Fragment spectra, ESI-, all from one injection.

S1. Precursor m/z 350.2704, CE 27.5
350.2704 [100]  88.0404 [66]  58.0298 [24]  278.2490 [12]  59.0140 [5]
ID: Tentatively the lipid FA 18:2 amide of beta-alanine (C21H37NO3, [M-H]-). Confidence 0.75.

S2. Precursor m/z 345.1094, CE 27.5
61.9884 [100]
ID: Best ion formula, uncertain: C17H17N2O6-. Confidence 0.70.

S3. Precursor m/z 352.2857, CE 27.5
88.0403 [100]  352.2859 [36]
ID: Tentatively the lipid FA 18:1 amide of alanine (C21H39NO3, [M-H]-). Confidence 0.52.

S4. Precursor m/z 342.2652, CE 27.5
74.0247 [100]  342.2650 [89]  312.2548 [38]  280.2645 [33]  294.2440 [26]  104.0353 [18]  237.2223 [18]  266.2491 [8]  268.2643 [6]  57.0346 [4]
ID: [M-H]- of C19H37NO4; probably Ser-C16:0, CCCCCCCCCCCCCCCC(=O)NC(CO)C(=O)O or a near isomer. Likely class: Carboxylic acids and derivatives. Confidence 0.86.
Structure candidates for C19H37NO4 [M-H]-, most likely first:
- Ser-C16:0, CCCCCCCCCCCCCCCC(=O)NC(CO)C(=O)O: 86%
- none of these: 14%

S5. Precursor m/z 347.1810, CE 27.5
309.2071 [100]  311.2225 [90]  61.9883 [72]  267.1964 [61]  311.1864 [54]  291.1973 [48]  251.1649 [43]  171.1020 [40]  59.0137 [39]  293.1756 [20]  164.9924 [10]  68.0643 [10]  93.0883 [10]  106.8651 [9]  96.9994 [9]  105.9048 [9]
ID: Small ions: 171.1020 C9H15O3-, 59.0137 C2H3O2-.

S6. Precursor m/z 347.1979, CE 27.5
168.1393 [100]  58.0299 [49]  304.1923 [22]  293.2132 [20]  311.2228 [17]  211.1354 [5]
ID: Best ion formula, uncertain: C19H27N2O4-. Confidence 0.69.
Structure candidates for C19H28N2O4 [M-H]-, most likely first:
- COc1cc(CNC(=O)CCCCC=CC(C)C)ccc1OC(N)=O (in silico): 15%
- none of these: 85%

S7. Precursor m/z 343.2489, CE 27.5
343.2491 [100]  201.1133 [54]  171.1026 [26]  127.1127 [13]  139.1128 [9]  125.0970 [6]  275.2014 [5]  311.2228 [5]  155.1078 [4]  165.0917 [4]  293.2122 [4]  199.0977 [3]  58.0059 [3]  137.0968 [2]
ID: Ion C19H35O5-, likely [M-H]- of C19H36O5; structure open. Confidence 1.00.
Structure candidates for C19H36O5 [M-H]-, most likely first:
- CCCCCC=CC(OC)C(O)C(O)CCCCCCCC(=O)O (in silico): 6%
- none of these: 94%

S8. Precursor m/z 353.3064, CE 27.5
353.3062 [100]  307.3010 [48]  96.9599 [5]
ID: Formula candidates: C22H41O3- (score 0.96, explains 49%). Precursor loses CH2O2 to 307.3010.

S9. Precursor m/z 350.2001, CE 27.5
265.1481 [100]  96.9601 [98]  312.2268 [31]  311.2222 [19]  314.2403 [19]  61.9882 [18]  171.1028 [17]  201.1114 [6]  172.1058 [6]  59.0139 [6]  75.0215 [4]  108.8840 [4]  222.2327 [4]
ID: Small ions: 171.1028 C9H15O3-, 59.0139 C2H3O2-.

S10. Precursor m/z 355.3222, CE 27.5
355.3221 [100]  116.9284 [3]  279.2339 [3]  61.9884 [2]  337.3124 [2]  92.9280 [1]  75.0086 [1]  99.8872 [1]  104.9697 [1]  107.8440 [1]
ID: Precursor loses H2O to 337.3124. Small ions: 75.0086 C2H3O3-.

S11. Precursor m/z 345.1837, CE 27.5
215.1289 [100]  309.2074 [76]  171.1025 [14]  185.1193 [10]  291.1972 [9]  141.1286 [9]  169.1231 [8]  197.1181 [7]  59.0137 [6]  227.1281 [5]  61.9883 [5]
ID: Precursor loses HCl to 309.2074. Small ions: 171.1025 C9H15O3-, 169.1231 C10H17O2-, 141.1286 C9H17O-, 59.0137 C2H3O2-.

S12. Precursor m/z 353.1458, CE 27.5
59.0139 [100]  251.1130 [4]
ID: Ion C14H25O10-, likely [M+CH3COO]- of C12H22O8; structure open. Confidence 0.71.

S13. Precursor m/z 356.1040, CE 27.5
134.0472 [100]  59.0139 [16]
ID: [M+CH3COO]- of C11H15N5O3S, probably 5'-methylthioadenosine, CSCC1OC(n2cnc3c(N)ncnc32)C(O)C1O. Confidence 0.81.
Structure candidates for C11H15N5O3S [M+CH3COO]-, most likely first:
- 5'-methylthioadenosine, CSCC1OC(n2cnc3c(N)ncnc32)C(O)C1O: 81%
- none of these: 19%

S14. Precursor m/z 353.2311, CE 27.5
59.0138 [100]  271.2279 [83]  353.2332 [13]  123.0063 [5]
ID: Best ion formula, uncertain: C20H33O5-. Confidence 0.70.

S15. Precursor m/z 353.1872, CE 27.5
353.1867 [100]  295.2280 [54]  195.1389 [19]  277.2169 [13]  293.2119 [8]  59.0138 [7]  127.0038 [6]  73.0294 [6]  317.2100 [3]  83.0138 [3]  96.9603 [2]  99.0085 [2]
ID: Small ions: 127.0038 C5H3O4-, 83.0138 C4H3O2-, 73.0294 C3H5O2-, 59.0138 C2H3O2-.

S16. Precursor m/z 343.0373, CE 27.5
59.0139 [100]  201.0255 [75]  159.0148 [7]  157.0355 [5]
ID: Formula candidates: C10H16ClN2O7S- (score 0.13, explains 100%). Small ions: 59.0139 C2H3O2-.

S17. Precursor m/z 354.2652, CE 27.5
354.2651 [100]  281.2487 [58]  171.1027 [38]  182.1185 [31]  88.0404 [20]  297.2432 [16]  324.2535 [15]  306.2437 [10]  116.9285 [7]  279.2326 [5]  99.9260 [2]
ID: Tentatively the lipid FA 17:1 amide of serine (C20H37NO4, [M-H]-). Confidence 0.62.

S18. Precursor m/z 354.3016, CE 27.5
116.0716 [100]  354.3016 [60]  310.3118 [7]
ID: Tentatively N-Palmitoyl valine, CCCCCCCCCCCCCCCC(=O)NC(C(=O)O)C(C)C or a related isomer (C21H41NO3, [M-H]-). Confidence 0.64.
Structure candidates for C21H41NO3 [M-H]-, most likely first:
- N-Palmitoyl valine, CCCCCCCCCCCCCCCC(=O)NC(C(=O)O)C(C)C: 64%
- 2-(hexadecanoylamino)pentanoic acid, CCCCCCCCCCCCCCCC(=O)NC(CCC)C(=O)O: 6%
- none of these: 30%

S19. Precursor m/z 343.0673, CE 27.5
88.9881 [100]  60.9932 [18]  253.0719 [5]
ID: Best ion formula, uncertain: C14H15O10-. Confidence 0.71.

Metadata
Organism listed for the study: Zea mays
MS platform: Q Exactive
Project: Reference metabolome of Zea mays, several tissues, redundant spectra removed
